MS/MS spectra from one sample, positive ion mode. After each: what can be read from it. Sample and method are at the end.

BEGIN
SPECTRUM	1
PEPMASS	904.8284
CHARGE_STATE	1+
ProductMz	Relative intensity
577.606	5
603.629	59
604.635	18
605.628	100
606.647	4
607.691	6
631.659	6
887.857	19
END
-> The ion is C57H110NO6+. A better scan would help confirm this. tR 74.8 min.

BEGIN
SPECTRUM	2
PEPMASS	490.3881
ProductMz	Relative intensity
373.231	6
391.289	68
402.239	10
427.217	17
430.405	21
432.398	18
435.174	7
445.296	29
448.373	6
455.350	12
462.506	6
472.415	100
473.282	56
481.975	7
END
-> Ion formula probably C30H52NO4+. tR 74.9 min.

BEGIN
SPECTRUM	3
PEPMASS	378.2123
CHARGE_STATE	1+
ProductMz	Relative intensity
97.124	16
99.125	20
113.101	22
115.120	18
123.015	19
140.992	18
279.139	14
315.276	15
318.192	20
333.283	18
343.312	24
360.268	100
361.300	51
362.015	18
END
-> Mass differences fit C2H4O2 to 318.192. tR 75.1 min.

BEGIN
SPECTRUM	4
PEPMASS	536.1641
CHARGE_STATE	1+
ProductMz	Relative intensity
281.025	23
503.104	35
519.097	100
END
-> Reads as siloxane background ion. A better scan would help confirm this. Confidence 0.93. tR 75.2 min.

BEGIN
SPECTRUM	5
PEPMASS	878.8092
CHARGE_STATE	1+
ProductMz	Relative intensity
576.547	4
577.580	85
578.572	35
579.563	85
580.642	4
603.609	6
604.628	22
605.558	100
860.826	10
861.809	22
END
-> Ion formula probably C55H106NO6+. What was isolated is the M+2 isotope of that ion. tR 75.2 min.

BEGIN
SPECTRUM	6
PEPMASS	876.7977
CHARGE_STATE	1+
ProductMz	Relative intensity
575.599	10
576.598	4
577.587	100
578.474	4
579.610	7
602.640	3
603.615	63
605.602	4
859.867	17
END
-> The ion is C55H106NO6+. A better scan would help confirm this. tR 75.3 min.

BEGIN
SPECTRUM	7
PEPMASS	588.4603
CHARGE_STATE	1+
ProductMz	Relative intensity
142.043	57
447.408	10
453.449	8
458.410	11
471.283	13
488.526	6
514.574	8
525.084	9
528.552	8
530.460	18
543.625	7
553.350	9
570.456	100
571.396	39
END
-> Ion formula probably C36H62NO5+. tR 75.3 min.

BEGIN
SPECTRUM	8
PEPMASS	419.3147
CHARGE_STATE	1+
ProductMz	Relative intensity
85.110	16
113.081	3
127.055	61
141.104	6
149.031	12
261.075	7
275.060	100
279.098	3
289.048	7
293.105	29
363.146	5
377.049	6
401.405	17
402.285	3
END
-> The ion is C26H43O4+. A better scan would help confirm this. Some main peaks are unassigned, so the spectrum may be mixed. tR 75.4 min.

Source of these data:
Organism: Mus musculus
Instrument: LTQ Orbitrap Velos Pro
Sample metadata: material: lung; time: 7 days; method: lipidomics LC-MS/MS positive mode, LTQ Orbitrap Velos Pro; treatment: mock inoculation (PBS)
Project: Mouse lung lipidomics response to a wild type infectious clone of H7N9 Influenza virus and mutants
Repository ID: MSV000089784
